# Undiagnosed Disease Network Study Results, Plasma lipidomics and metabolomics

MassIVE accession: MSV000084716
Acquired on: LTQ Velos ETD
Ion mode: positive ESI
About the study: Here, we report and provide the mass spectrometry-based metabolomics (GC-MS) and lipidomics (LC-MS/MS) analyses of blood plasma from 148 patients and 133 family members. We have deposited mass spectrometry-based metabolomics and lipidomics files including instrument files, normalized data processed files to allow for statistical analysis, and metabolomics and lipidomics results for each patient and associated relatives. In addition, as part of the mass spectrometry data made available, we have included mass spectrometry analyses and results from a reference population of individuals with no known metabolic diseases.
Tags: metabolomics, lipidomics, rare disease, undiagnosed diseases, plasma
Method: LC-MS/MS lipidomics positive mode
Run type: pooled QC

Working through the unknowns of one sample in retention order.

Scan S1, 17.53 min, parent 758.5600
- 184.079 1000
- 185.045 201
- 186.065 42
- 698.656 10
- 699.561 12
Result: Ranked ion formulas (unconfirmed): C42H82NO6P2+ 0.13. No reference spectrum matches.

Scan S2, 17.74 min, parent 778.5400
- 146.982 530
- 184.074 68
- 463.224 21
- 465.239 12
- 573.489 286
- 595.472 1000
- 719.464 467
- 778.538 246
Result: Ion formula probably C42H78NNaO8P+. Class: Glycerophospholipids.
Annotated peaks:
- m/z 146.982 C2H5NaO4P+
- m/z 719.464 C39H69NaO8P+ loss of C3H9N
- m/z 778.538 C42H78NNaO8P+ (precursor)

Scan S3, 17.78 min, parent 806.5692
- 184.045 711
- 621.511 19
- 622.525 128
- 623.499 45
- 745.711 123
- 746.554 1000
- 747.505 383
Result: Ion formula probably C46H81NO8P+. This scan alone may not settle the call.

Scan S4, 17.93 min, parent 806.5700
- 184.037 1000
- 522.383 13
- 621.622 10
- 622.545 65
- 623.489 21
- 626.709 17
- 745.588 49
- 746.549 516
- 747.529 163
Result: Likely formula C46H80NO8P ([M+H]+, ion C46H81NO8P+).
Annotated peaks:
- m/z 184.037 C4H11NO5P+
- m/z 746.549 C44H77NO6P+ loss of C2H4O2

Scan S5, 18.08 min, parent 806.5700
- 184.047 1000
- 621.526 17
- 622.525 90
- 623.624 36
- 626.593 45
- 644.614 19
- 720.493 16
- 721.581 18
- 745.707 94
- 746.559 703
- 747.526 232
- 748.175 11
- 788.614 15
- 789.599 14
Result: Ion formula probably C46H81NO8P+. This scan alone may not settle the call.

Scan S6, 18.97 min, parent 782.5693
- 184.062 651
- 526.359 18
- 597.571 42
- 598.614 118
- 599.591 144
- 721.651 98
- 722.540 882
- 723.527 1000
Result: Ion formula probably C44H81NO8P+.

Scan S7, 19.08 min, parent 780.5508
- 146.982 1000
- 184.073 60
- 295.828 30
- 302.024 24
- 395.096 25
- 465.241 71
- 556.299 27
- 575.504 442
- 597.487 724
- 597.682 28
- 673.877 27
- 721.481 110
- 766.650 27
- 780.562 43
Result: Likely formula C42H80NO8P ([M+Na]+, ion C42H80NNaO8P+).
Annotated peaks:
- m/z 146.982 C2H5NaO4P+
- m/z 721.481 C39H71NaO8P+ loss of C3H9N

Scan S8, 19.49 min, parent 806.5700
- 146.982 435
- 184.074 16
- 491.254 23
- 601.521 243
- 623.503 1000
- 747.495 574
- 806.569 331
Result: Probably PC 36:3, C44H82NO8P, as [M+Na]+.
Annotated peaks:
- m/z 146.982 C2H5NaO4P+
- m/z 747.495 C41H73NaO8P+ loss of C3H9N
- m/z 806.569 C44H82NNaO8P+ (precursor)

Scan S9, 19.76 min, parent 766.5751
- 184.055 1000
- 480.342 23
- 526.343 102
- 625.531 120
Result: Ion formula probably C44H81NO7P+. Some main peaks are unassigned, so the spectrum may be mixed.

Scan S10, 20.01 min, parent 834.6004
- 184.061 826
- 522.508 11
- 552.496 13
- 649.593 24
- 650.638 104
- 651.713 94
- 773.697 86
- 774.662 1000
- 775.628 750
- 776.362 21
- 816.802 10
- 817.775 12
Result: Composition C48H85NO8P+; not identified further. This scan alone may not settle the call.

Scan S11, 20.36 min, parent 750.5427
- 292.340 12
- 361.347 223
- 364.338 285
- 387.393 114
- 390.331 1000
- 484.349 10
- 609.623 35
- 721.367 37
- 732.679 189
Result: Ion formula probably C43H77NO7P+. This scan alone may not settle the call.

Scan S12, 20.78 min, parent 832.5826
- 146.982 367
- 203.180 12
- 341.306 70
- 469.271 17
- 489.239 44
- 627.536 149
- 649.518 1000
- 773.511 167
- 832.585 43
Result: A weak lead: PC 38:4, C46H84NO8P, [M+Na]+.
Annotated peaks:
- m/z 146.982 C2H5NaO4P+
- m/z 341.306 C21H41O3+
- m/z 489.239 C25H39NaO6P+
- m/z 773.511 C43H75NaO8P+ loss of C3H9N
- m/z 832.585 C46H84NNaO8P+ (precursor)

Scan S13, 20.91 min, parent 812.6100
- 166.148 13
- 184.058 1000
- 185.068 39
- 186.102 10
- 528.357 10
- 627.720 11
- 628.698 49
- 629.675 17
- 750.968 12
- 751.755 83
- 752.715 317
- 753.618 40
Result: Ion formula probably C46H85NO8P+. What was isolated is the M+2 isotope of that ion.

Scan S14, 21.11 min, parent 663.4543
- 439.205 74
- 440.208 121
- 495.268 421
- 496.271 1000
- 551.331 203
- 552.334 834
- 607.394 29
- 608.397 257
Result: [M+H]+ of C42H63O4P, probably Tris(2,4-di-tert-butylphenyl)phosphate, CC(C)(C)c1ccc(OP(=O)(Oc2ccc(C(C)(C)C)cc2C(C)(C)C)Oc2ccc(C(C)(C)C)cc2C(C)(C)C)c(C(C)(C)C)c1.

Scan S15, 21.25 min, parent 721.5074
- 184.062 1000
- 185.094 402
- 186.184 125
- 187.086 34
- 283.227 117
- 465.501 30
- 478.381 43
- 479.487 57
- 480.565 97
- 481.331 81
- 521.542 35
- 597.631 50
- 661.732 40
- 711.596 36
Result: Ion formula probably C38H73O12+. This scan alone may not settle the call. Some main peaks are unassigned, so the spectrum may be mixed.

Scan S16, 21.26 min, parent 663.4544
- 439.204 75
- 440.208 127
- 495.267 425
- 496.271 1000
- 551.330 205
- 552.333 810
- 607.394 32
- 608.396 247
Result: [M+H]+ of C42H63O4P, probably Tris(2,4-di-tert-butylphenyl)phosphate, CC(C)(C)c1ccc(OP(=O)(Oc2ccc(C(C)(C)C)cc2C(C)(C)C)Oc2ccc(C(C)(C)C)cc2C(C)(C)C)c(C(C)(C)C)c1.

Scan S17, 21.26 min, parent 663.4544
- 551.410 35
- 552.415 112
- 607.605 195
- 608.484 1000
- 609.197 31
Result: Composition C42H64O4P+; not identified further. This scan alone may not settle the call.

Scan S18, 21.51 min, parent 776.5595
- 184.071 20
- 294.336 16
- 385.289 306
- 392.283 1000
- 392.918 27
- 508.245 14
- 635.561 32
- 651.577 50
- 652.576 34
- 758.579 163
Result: Ion formula probably C45H79NO7P+.
Annotated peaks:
- m/z 385.289 C29H37+

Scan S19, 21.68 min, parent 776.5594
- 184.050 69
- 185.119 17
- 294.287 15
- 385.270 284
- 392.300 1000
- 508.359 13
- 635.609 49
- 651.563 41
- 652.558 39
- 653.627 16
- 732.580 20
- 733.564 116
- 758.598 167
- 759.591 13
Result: Composition C45H79NO7P+; not identified further.

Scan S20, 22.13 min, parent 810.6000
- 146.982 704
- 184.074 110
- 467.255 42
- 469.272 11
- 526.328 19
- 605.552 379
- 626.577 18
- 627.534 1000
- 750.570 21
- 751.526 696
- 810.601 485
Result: Ion formula probably C44H86NNaO8P+. This scan alone may not settle the call.
Annotated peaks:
- m/z 146.982 C2H5NaO4P+
- m/z 467.255 C23H41NaO6P+
- m/z 751.526 C41H77NaO8P+ loss of C3H9N
- m/z 810.601 C44H86NNaO8P+ (precursor)

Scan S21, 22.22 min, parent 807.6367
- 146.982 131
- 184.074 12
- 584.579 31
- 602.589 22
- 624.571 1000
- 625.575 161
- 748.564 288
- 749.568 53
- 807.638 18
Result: A weak lead: SM 40:2;O2, C45H89N2O6P, [M+Na]+.
Annotated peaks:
- m/z 146.982 C2H5NaO4P+
- m/z 748.564 C42H80NNaO6P+ loss of C3H9N
- m/z 807.638 C45H89N2NaO6P+ (precursor)

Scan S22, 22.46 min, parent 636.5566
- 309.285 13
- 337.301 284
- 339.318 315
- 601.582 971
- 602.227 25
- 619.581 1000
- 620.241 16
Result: Reads as inorganic or metal-containing ion.

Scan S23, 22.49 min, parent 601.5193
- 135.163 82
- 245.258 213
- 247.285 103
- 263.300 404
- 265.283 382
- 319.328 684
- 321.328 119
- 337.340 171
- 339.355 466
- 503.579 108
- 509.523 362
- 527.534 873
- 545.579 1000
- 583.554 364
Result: Ion formula probably C39H69O4+. This scan alone may not settle the call.

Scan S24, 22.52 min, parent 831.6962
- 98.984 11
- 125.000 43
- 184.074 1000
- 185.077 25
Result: Likely formula C47H95N2O7P ([M+H]+, ion C47H96N2O7P+).
Annotated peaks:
- m/z 125.000 C2H6O4P+
- m/z 184.074 C5H15NO4P+

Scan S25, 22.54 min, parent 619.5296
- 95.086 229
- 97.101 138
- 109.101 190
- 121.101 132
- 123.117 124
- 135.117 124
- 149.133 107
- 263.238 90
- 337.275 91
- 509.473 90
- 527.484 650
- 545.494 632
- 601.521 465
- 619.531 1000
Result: Likely formula C39H70O5 ([M+H]+, ion C39H71O5+).
Annotated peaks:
- m/z 95.086 C7H11+
- m/z 97.101 C7H13+
- m/z 109.101 C8H13+
- m/z 121.101 C9H13+
- m/z 123.117 C9H15+
- m/z 135.117 C10H15+
- m/z 149.133 C11H17+
- m/z 263.238 C18H31O+
- m/z 337.275 C21H37O3+
- m/z 509.473 C36H61O+
- m/z 527.484 C36H63O2+ loss of C3H8O3
- m/z 545.494 C36H65O3+ loss of C3H6O2
- m/z 601.521 C39H69O4+ loss of H2O
- m/z 619.531 C39H71O5+ (precursor)

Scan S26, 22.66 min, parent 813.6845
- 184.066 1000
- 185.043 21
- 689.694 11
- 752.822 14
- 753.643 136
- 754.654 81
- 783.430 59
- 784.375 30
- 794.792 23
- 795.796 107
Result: Ion formula probably C47H94N2O6P+. This scan alone may not settle the call.

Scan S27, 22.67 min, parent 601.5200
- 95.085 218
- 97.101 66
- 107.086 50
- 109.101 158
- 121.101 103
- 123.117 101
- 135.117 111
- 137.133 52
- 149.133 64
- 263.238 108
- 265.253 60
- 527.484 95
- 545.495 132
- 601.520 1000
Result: Ion formula probably C39H69O4+.
Annotated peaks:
- m/z 95.085 C7H11+
- m/z 97.101 C7H13+
- m/z 107.086 C8H11+
- m/z 109.101 C8H13+
- m/z 121.101 C9H13+
- m/z 123.117 C9H15+
- m/z 135.117 C10H15+
- m/z 137.133 C10H17+
- m/z 149.133 C11H17+
- m/z 263.238 C18H31O+
- m/z 265.253 C18H33O+
- m/z 527.484 C36H63O2+ loss of C3H6O2
- m/z 545.495 C36H65O3+ loss of C3H4O
- m/z 601.520 C39H69O4+ (precursor)

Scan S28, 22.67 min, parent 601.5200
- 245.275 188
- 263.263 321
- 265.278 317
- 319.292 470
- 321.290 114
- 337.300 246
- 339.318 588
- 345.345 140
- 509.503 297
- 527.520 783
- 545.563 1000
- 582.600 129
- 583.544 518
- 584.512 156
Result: Ion formula probably C39H69O4+. This scan alone may not settle the call.

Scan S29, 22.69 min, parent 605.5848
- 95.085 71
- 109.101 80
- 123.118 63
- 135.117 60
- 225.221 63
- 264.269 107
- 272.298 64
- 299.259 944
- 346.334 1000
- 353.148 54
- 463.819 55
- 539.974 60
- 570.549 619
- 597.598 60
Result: Mass differences fit H2O + NH3 to 570.549. Small ions: 135.117 C10H15+, 123.118 C9H15+, 109.101 C8H13+, 95.085 C7H11+. Formula: undetermined. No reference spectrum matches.
